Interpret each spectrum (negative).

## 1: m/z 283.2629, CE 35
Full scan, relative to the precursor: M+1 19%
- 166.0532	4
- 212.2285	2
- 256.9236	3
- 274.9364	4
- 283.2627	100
The ion is C18H35O2-. Observed at 17.5 min.

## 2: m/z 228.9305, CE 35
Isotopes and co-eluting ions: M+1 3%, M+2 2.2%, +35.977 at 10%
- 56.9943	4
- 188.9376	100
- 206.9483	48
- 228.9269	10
Reads as inorganic or metal-containing ion. Estimated probability 0.80. Observed at 17.3 min.

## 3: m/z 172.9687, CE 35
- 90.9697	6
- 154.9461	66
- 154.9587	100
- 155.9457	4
Reads as inorganic or metal-containing ion. Estimated probability 0.80. The spectrum may be mixed. Observed at 17.2 min.

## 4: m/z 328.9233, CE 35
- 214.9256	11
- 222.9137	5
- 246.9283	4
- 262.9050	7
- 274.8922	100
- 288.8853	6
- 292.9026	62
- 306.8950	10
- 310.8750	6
Reads as inorganic or metal-containing ion. Estimated probability 0.80. Observed at 17.0 min.

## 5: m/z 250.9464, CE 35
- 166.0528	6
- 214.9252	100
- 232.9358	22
Reads as inorganic or metal-containing ion. Estimated probability 0.80. Observed at 16.9 min.

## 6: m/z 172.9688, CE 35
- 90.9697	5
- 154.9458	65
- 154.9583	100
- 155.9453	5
Reads as inorganic or metal-containing ion. Estimated probability 0.80. The spectrum may be mixed. Observed at 16.8 min.

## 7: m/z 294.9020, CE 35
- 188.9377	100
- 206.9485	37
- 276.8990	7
Reads as inorganic or metal-containing ion. Estimated probability 0.80. Observed at 17.5 min.

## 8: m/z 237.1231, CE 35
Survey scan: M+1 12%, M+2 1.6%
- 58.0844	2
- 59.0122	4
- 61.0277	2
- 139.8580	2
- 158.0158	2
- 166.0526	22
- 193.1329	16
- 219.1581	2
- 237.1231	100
Ion formula probably C12H17N2O3-. A better scan would help confirm this. Observed at 16.4 min.

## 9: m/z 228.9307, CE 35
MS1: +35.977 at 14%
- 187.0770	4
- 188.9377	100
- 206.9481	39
Reads as inorganic or metal-containing ion. Estimated probability 0.65. Observed at 16.7 min.

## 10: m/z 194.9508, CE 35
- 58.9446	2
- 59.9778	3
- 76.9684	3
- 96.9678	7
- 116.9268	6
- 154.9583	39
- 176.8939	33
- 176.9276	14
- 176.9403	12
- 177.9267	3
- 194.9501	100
Reads as inorganic or metal-containing ion. Estimated probability 0.80. The spectrum may be mixed. Observed at 16.5 min.

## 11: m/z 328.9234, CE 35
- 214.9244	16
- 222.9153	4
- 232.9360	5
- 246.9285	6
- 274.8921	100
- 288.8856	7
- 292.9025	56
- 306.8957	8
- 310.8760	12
Reads as inorganic or metal-containing ion. Estimated probability 0.80. Observed at 16.2 min.

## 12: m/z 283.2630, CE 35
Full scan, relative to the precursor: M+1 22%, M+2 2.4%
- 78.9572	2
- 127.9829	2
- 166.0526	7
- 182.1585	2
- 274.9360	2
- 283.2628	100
Ion formula probably C18H35O2-. Observed at 16.7 min.

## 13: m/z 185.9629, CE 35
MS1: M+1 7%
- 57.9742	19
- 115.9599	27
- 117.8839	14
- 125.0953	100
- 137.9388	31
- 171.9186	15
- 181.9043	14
Reads as inorganic or metal-containing ion. Estimated probability 0.80. Observed at 17.2 min.

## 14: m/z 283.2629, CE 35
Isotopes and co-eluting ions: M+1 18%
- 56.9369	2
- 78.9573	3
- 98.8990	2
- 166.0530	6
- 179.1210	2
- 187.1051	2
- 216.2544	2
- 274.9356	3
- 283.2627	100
Ion formula probably C18H35O2-. Observed at 17.1 min.

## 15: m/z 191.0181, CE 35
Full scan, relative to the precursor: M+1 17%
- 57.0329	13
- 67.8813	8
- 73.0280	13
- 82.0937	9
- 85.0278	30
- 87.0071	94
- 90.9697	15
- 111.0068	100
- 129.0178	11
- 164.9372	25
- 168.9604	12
Ion formula probably C6H7O7-. The call may need more than this one scan. Much of the strong signal is not assigned to this ion. Observed at 16.6 min.

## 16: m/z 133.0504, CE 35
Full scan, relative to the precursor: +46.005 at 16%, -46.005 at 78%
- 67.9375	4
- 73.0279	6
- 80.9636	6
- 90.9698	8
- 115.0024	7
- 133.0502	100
The ion is C5H9O4-. A better scan would help confirm this. Observed at 17.4 min.

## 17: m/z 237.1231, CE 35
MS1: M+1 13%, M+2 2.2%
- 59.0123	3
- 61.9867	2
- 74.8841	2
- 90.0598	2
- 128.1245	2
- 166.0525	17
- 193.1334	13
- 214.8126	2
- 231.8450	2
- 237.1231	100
Ion formula probably C12H17N2O3-. A better scan would help confirm this. Observed at 16.1 min.

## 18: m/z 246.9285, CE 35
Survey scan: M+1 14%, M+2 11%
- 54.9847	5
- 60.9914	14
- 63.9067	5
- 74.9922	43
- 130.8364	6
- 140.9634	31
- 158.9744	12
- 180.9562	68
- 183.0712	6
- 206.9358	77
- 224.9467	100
Reads as inorganic or metal-containing ion. Estimated probability 0.80. Observed at 17.5 min.

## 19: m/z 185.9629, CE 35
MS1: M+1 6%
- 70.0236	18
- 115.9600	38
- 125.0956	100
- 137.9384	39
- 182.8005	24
Reads as inorganic or metal-containing ion. A better scan would help confirm this. Estimated probability 0.78. Observed at 16.5 min.

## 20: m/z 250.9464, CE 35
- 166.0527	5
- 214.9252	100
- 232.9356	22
Reads as inorganic or metal-containing ion. Estimated probability 0.80. Observed at 16.5 min.

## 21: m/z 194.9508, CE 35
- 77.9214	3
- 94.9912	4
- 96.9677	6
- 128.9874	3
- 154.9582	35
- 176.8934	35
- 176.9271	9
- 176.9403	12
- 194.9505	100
Reads as inorganic or metal-containing ion. Estimated probability 0.80. The spectrum may be mixed. Observed at 16.1 min.

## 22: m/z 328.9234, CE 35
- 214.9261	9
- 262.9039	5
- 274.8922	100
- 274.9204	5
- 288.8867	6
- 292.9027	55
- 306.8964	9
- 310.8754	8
Reads as inorganic or metal-containing ion. Estimated probability 0.80. Observed at 16.6 min.

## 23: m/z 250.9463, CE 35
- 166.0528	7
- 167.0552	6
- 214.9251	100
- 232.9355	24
Reads as inorganic or metal-containing ion. Estimated probability 0.80. Observed at 17.3 min.

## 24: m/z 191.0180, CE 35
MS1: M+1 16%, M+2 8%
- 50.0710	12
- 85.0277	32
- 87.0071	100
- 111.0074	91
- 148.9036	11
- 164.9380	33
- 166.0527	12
The ion is C6H7O7-. A better scan would help confirm this. Much of the strong signal is not assigned to this ion. Observed at 17.0 min.

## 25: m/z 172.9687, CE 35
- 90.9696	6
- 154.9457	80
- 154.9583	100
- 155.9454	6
Reads as inorganic or metal-containing ion. Estimated probability 0.80. The spectrum may be mixed. Observed at 16.4 min.

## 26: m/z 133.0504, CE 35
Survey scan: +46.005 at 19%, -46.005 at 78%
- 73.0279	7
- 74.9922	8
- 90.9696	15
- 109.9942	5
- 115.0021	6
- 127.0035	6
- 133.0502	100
Ion formula probably C5H9O4-. A better scan would help confirm this. Observed at 17.0 min.

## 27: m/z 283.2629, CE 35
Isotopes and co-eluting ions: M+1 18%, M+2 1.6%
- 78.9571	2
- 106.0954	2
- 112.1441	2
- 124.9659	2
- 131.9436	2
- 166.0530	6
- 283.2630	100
Ion formula probably C18H35O2-. Observed at 16.3 min.

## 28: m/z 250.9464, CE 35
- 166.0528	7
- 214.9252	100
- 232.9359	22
Reads as inorganic or metal-containing ion. Estimated probability 0.80. Observed at 16.1 min.

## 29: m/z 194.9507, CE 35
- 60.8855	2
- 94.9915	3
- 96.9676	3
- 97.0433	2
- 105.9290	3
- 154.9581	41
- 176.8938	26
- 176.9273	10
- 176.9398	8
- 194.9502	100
Reads as inorganic or metal-containing ion. Estimated probability 0.80. The spectrum may be mixed. Observed at 16.9 min.

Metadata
Species: Mus musculus
Mass spectrometer: Thermo Q Exactive Orbitrap
Study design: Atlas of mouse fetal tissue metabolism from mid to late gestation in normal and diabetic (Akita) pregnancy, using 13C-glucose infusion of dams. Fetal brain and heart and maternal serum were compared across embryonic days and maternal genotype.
This injection: health: normal pregnancy (euglycemic); time: embryonic day 18; genotype: wild type dam; material: fetal brain; treatment: 13C-glucose infusion of dam for 3 hours
Title: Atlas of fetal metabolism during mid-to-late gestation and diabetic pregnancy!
